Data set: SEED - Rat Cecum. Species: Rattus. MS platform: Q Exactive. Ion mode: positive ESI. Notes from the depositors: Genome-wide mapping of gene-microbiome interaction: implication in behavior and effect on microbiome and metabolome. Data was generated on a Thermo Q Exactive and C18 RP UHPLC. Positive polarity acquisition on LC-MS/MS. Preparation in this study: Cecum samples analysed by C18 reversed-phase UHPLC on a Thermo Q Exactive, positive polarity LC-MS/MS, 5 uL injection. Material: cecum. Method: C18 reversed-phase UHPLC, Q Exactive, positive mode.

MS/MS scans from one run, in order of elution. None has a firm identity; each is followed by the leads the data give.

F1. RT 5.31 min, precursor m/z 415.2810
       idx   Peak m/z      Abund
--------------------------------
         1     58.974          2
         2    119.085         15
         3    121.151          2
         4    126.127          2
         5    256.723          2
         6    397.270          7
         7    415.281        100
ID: Losses from the precursor: H2O to 397.270. Composition C24H40NaO4+; not identified further. A better scan would help confirm this.
Ranked candidates for C24H40O4 [M+Na]+: Deoxycholic acid, CC(CCC(=O)O)C1CCC2C3CCC4CC(O)CCC4(C)C3CC(O)C12C (0.12); C=C1CCC2C(C)(COC(C)=O)CCCC2(C)C1CCC(C)CCOC(C)=O (0.07); ChenoDeoxyCholic acid, CC(CCC(=O)O)C1CCC2C3C(O)CC4CC(O)CCC4(C)C3CCC12C (0.06); something else (0.75)

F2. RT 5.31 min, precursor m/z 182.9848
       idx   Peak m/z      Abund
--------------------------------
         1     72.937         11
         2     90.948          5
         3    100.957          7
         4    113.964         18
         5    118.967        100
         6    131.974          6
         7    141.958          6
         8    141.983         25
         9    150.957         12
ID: Reads as inorganic or metal-containing ion.

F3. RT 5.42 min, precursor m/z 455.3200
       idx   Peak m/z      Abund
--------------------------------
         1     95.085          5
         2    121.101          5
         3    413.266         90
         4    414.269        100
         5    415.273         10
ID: Best ion formula, uncertain: C22H47O9+. The call may need more than this one scan. Some main peaks are unassigned, so the spectrum may be mixed.

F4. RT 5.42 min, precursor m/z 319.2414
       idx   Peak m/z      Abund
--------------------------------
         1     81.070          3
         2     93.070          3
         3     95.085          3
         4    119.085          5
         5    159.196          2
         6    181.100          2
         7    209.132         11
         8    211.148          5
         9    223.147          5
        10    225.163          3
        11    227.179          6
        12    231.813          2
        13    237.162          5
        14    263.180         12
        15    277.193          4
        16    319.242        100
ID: Losses from the precursor: C4H8 to 263.180. Assigned ions: 263.180 C20H23+, 227.179 C17H23+, 223.147 C17H19+, 211.148 C16H19+, 209.132 C16H17+, 119.085 C9H11+. Best ion formula, uncertain: C24H31+.

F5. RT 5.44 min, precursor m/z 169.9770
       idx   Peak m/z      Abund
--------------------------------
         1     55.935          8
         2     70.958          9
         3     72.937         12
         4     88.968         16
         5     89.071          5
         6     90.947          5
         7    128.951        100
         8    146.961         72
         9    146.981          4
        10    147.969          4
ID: Reads as inorganic or metal-containing ion.

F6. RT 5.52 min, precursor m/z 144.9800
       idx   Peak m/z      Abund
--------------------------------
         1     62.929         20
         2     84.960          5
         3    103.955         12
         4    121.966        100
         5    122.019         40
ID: Reads as inorganic or metal-containing ion.

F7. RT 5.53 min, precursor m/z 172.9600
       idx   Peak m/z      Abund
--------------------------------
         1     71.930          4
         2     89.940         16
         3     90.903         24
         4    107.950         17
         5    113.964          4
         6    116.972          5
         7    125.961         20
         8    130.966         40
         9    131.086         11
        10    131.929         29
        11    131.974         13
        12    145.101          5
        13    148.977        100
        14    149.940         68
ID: Reads as inorganic or metal-containing ion.

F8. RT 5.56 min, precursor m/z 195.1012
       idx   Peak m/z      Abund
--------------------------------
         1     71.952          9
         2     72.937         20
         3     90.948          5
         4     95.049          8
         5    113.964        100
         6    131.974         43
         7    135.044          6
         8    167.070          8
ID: Fragments: 167.070 C9H11O3+, 135.044 C8H7O2+, 95.049 C6H7O+. Ion C11H15O3+, likely [M+H]+ of C11H14O3; structure open. Some main peaks are unassigned, so the spectrum may be mixed.

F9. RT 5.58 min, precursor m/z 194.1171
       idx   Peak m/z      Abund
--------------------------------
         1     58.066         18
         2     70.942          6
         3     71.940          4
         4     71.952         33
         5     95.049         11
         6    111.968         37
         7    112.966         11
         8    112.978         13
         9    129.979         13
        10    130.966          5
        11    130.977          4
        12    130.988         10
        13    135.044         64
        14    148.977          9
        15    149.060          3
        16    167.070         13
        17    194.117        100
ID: Losses from the precursor: C3H9N to 135.044. Assigned ions: 149.060 C9H9O2+, 135.044 C8H7O2+, 95.049 C6H7O+, 58.066 C3H8N+. Ion C11H16NO2+, likely [M]+ of C11H16NO2; structure open.

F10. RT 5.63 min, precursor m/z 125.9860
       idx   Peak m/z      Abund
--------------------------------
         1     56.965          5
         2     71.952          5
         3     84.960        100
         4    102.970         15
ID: Likely calcium adduct ion: CaC3H4NO2+.

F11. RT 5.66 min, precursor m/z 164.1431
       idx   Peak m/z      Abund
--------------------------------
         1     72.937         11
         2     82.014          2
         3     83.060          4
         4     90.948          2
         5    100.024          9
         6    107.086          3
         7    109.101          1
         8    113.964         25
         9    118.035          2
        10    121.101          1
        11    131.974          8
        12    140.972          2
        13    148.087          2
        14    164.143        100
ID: Reads as inorganic or metal-containing ion. A better scan would help confirm this.

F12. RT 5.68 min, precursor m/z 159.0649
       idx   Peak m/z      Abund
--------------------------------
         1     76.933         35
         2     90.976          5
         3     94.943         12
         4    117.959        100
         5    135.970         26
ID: Reads as inorganic or metal-containing ion.

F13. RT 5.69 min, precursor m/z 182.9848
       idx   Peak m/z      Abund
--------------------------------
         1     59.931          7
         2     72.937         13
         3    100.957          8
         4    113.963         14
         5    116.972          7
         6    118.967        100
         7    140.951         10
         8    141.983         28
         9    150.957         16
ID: Reads as inorganic or metal-containing ion.

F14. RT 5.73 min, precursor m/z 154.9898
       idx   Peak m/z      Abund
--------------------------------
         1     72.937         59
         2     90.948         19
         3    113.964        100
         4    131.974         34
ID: Reads as inorganic or metal-containing ion.

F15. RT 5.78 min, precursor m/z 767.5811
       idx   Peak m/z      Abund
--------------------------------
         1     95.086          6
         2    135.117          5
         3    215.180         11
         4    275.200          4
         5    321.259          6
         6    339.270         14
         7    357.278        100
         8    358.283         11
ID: Likely CC(CCC(=O)O)C1CCC2C3C(O)CC4CC(OC(=O)CCC(C)C5CCC6C7CCC8CC(O)CCC8(C)C7CC(O)C56C)CCC4(C)C3CCC12C or a close isomer (C48H78O7, [M+H]+). Likely class: Steroids and steroid derivatives. A better scan would help confirm this.

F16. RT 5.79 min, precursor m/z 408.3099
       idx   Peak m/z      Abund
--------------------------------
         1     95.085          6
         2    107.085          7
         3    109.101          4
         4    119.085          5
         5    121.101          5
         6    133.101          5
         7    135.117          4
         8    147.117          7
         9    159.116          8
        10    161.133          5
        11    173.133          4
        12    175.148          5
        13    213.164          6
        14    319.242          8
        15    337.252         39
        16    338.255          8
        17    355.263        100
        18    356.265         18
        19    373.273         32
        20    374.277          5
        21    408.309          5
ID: Losses from the precursor: H2O + NH3 to 373.273. Fragment formulas: 355.263 C24H35O2+, 337.252 C24H33O+. Tentatively 7alpha-hydroxy-3-oxo-5beta-cholan-24-oate, CC(CCC(=O)O)C1CCC2C3C(O)CC4CC(=O)CCC4(C)C3CCC12C or a related isomer (C24H38O4, [M+NH4]+). Likely class: Steroids and steroid derivatives.
Ranked candidates for C24H38O4 [M+NH4]+: Apocholic acid, CC(CCC(=O)O)C1CCC2=C3CCC4CC(O)CCC4(C)C3CC(O)C21C (0.30); 7alpha-hydroxy-3-oxo-5beta-cholan-24-oate, CC(CCC(=O)O)C1CCC2C3C(O)CC4CC(=O)CCC4(C)C3CCC12C (0.12); something else (0.58)

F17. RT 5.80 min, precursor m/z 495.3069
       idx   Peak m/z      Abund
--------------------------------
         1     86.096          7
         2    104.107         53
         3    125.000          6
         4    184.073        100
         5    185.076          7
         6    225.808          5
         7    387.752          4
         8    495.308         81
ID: Small ions: 104.107 C5H14NO+, 86.096 C5H12N+. Formula: undetermined. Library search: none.

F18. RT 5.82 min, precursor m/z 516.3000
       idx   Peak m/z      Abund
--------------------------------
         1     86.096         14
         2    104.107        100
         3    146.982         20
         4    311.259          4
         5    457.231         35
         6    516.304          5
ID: Small ions: 104.107 C5H14NO+, 86.096 C5H12N+. Formula: undetermined. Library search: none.

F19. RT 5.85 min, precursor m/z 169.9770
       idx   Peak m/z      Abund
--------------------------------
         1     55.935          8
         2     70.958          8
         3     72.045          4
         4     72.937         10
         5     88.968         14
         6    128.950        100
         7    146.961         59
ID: Reads as inorganic or metal-containing ion.
